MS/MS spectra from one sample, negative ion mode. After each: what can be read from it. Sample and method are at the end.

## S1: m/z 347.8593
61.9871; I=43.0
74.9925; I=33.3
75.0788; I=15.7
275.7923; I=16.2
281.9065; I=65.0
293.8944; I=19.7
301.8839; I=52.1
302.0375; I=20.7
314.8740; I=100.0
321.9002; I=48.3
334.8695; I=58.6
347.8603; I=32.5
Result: Reads as inorganic or metal-containing ion. Retention 17.6 min. Collision energy 35.

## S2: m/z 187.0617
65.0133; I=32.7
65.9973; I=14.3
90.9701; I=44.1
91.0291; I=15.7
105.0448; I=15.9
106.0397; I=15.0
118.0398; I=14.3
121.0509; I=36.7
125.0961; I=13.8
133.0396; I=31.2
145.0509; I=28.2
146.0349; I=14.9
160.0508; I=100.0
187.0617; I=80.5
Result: Neutral losses: C2H2O to 145.0509. Small ions: 121.0509 C5H5N4-, 118.0398 C6H4N3-, 106.0397 C5H4N3-, 105.0448 C6H5N2-, 91.0291 C5H3N2-. No formula scored well. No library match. Retention 18.7 min. Collision energy 35.

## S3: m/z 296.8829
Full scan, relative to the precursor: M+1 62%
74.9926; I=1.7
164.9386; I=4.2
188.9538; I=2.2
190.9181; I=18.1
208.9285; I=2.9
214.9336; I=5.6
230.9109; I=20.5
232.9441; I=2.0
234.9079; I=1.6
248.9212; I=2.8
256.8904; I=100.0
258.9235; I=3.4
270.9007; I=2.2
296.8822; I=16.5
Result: Reads as inorganic or metal-containing ion. Retention 18.9 min. Collision energy 35.

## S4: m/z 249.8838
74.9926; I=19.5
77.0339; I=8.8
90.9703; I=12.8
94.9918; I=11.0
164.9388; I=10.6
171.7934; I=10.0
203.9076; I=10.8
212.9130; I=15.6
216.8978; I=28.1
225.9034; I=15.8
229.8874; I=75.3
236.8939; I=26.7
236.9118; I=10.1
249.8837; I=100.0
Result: Reads as inorganic or metal-containing ion. Retention 17.6 min. Collision energy 35.

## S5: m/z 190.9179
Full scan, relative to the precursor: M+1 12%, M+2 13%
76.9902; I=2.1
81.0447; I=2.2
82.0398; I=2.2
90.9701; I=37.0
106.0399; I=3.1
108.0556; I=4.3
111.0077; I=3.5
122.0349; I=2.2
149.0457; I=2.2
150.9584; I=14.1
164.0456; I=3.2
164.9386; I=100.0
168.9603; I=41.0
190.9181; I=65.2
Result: Reads as inorganic or metal-containing ion. Retention 19.2 min. Collision energy 35.

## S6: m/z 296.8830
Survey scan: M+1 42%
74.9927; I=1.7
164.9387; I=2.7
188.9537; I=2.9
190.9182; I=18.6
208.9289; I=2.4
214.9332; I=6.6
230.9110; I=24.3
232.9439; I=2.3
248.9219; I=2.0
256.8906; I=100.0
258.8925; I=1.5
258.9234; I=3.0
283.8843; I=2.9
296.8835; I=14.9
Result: Reads as inorganic or metal-containing ion. Retention 18.1 min. Collision energy 35.

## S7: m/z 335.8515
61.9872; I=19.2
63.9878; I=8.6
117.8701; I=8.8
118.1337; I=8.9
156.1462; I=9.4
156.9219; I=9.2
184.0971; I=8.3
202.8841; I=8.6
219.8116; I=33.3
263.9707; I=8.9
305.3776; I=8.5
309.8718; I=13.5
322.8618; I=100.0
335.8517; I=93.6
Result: Reads as inorganic or metal-containing ion. Retention 17.8 min. Collision energy 35.

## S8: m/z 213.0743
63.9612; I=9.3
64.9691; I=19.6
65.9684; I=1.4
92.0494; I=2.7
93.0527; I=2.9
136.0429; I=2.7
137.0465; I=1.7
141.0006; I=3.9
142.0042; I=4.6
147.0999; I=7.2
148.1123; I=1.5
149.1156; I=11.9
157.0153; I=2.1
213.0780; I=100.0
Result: Small ions: 92.0494 C6H6N-. No formula scored well. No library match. The spectrum may be mixed. Retention 18.8 min. Collision energy 35.

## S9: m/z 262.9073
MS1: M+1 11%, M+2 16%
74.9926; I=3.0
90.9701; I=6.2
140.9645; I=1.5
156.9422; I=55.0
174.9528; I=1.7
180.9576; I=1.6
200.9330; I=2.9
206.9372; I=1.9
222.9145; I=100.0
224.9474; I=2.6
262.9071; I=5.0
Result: Reads as inorganic or metal-containing ion. Retention 19.0 min. Collision energy 35.

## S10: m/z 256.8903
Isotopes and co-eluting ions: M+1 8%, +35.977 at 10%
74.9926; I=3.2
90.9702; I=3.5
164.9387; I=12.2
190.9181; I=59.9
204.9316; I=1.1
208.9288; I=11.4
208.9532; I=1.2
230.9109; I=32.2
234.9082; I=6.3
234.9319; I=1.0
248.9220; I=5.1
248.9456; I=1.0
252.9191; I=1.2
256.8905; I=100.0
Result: Reads as inorganic or metal-containing ion. Retention 18.3 min. Collision energy 35.

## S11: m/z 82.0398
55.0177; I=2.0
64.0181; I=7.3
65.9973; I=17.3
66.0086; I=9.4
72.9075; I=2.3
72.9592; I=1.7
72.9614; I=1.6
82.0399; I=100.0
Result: Small ions: 55.0177 C3H3O-. No formula scored well. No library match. Retention 18.9 min. Collision energy 35.

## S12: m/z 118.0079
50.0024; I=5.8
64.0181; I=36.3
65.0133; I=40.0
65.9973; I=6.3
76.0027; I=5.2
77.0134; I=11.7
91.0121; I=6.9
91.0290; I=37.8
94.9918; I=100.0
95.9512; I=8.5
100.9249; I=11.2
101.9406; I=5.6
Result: No formula scored well. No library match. The spectrum may be mixed. Retention 19.2 min. Collision energy 35.

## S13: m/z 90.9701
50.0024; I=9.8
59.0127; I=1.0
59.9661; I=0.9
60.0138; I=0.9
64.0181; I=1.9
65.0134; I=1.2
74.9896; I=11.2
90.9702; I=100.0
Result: No formula scored well. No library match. Retention 18.3 min. Collision energy 35.

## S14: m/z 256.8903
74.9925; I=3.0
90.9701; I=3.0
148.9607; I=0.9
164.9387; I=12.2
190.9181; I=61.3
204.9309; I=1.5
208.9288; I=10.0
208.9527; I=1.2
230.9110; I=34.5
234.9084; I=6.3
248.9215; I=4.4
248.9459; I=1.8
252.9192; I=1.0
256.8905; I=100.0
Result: Reads as inorganic or metal-containing ion. Retention 18.9 min. Collision energy 35.

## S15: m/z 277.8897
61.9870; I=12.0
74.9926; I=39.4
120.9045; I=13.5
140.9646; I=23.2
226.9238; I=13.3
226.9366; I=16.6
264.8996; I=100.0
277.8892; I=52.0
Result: Reads as inorganic or metal-containing ion. Retention 18.2 min. Collision energy 35.

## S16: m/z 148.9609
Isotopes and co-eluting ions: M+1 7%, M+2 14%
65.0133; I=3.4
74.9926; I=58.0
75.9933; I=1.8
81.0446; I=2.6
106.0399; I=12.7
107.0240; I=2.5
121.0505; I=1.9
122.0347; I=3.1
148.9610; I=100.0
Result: No formula scored well. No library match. Retention 18.5 min. Collision energy 35.

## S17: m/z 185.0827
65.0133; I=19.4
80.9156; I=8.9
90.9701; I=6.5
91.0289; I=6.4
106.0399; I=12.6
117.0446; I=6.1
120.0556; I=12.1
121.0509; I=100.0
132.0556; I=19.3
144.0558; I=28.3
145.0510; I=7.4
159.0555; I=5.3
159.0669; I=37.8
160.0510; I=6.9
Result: Small ions: 132.0556 C7H6N3-, 117.0446 C7H5N2-, 106.0399 C5H4N3-, 91.0289 C5H3N2-. No formula scored well. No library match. Retention 17.5 min. Collision energy 35.

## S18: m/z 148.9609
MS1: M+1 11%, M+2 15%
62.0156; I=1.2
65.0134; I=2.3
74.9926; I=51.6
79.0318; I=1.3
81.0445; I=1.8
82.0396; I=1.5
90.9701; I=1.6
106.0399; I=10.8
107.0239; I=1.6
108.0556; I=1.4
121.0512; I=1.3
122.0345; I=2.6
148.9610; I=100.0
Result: No formula scored well. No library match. Retention 17.6 min. Collision energy 35.

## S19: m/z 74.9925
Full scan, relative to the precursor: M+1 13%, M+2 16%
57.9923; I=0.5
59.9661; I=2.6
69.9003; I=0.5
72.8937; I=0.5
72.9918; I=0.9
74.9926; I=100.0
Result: Reads as inorganic or metal-containing ion. Retention 17.9 min. Collision energy 35.

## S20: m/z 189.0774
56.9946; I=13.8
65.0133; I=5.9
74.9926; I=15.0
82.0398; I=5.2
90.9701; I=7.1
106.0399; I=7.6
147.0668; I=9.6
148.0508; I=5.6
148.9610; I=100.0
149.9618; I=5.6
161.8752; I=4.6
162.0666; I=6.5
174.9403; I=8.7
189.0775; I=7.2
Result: Small ions: 106.0399 C5H4N3-, 82.0398 C3H4N3-. No formula scored well. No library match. The spectrum may be mixed. Retention 18.0 min. Collision energy 35.

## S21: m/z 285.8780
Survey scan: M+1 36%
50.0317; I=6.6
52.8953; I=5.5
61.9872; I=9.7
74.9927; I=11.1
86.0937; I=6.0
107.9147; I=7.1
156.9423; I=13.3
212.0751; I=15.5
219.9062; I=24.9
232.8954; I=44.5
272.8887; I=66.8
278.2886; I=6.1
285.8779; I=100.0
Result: Reads as inorganic or metal-containing ion. Retention 18.4 min. Collision energy 35.

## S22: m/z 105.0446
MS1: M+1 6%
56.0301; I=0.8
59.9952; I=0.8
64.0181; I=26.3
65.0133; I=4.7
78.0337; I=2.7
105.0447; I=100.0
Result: Neutral losses: HCN to 78.0337. Small ions: 78.0337 C5H4N-, 64.0181 C4H2N-. No formula scored well. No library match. Retention 18.5 min. Collision energy 35.

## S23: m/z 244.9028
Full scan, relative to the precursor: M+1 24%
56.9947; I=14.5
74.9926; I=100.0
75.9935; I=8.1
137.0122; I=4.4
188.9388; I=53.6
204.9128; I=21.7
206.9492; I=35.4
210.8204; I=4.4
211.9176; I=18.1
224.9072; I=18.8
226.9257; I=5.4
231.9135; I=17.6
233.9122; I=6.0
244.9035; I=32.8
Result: Reads as inorganic or metal-containing ion. Retention 18.8 min. Collision energy 35.

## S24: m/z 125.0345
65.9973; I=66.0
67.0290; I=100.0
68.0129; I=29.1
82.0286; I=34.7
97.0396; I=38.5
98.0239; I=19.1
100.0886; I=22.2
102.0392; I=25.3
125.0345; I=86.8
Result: Neutral losses: HCN to 98.0239, CO to 97.0396, HNCO to 82.0286. Small ions: 98.0239 C4H4NO2-, 97.0396 C4H5N2O-, 82.0286 C4H4NO-, 68.0129 C3H2NO-, 67.0290 C3H3N2-. No formula scored well. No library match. Retention 18.3 min. Collision energy 35.

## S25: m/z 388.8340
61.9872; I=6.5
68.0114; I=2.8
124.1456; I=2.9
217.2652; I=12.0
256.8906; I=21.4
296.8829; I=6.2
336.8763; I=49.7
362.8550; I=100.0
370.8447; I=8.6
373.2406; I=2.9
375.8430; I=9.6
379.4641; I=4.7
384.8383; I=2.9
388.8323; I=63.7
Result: Reads as inorganic or metal-containing ion. Retention 17.6 min. Collision energy 35.

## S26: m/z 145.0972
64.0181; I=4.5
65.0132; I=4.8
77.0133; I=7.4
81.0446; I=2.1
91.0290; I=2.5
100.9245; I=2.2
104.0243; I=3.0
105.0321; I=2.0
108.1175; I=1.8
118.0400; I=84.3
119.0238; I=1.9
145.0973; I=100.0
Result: No formula scored well. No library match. The spectrum may be mixed. Retention 18.5 min. Collision energy 35.

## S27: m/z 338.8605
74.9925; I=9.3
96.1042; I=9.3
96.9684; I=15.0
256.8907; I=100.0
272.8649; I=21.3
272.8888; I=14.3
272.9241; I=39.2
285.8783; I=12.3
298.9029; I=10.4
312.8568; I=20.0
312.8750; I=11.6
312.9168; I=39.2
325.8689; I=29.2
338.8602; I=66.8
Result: Reads as inorganic or metal-containing ion. Retention 17.9 min. Collision energy 35.

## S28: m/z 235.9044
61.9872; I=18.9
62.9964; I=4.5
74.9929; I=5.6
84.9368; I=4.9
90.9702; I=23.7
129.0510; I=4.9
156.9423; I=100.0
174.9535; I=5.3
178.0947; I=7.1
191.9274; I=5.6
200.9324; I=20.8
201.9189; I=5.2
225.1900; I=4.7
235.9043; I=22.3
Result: Reads as inorganic or metal-containing ion. Retention 17.5 min. Collision energy 35.

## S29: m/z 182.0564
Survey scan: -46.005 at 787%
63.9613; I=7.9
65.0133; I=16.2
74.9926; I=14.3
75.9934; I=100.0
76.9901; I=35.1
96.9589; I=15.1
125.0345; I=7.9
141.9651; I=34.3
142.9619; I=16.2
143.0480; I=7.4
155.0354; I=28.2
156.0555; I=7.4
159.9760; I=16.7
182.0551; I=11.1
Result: Tentative composition C7H8N3O3-. This ion alone may not settle the call. Some main peaks are unassigned, so the spectrum may be mixed. Retention 18.5 min. Collision energy 35.

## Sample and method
Mass spectrometer: Q Exactive
Sample metadata: time: 24 hours; method: HILIC negative mode DDA; latitude and longitude as deposited: 48.15 N, 123.01 W; material: marine particulate matter on filter; treatment: 13C7,15N-labelled homarine; setting: Puget Sound seawater, 8 m depth, summer; dose: 90 nM
Data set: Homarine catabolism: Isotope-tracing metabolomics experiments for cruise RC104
